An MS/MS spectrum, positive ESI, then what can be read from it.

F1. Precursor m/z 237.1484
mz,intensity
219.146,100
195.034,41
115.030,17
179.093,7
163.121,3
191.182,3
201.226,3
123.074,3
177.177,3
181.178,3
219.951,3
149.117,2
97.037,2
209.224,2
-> Tentative composition C14H21O3+. A better scan would help confirm this. Some main peaks are unassigned, so the spectrum may be mixed. tR 386 s.

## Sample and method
Species: Homo sapiens
Acquired on: LTQ Orbitrap Velos
Study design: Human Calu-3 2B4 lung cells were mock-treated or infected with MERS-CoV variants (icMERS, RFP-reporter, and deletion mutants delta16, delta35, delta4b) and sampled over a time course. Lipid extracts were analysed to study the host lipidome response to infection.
This injection: treatment: MERS-CoV delta4b mutant infection; time: 7 hours; method: lipidomics, positive mode; material: Calu-3 2B4 cells
Data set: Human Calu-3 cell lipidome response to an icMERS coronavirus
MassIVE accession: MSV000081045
